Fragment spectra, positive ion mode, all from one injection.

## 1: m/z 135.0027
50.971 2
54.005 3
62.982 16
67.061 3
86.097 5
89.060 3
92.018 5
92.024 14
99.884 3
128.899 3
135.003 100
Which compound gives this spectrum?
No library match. Formula: undetermined. Elutes at 1.7 min.

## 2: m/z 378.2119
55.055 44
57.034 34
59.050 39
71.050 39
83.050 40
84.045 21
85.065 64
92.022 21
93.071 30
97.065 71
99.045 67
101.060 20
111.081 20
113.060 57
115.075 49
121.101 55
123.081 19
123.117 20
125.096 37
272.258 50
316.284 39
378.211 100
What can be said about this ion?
Best ion formula, uncertain: C17H32NO8+. Elutes at 2.0 min.
Annotated peaks: 55.055 C4H7+ | 57.034 C3H5O+ | 59.050 C3H7O+ | 71.050 C4H7O+ | 83.050 C5H7O+ | 85.065 C5H9O+ | 93.071 C7H9+ | 97.065 C6H9O+ | 99.045 C5H7O2+ | 101.060 C5H9O2+ | 111.081 C7H11O+ | 113.060 C6H9O2+ | 115.075 C6H11O2+ | 121.101 C9H13+ | 123.081 C8H11O+ | 123.117 C9H15+ | 125.096 C8H13O+ | 378.211 C17H32NO8+ precursor

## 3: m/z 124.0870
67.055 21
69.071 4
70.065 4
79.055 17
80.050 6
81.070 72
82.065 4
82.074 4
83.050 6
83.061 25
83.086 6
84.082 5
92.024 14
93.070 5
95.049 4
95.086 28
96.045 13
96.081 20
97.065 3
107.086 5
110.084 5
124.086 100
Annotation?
Composition C6H10N3+; not identified further. Elutes at 2.0 min.

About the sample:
Instrument: Q-Exactive MS
Study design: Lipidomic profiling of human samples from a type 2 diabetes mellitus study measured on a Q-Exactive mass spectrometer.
Sample: run type: pooled QC
Data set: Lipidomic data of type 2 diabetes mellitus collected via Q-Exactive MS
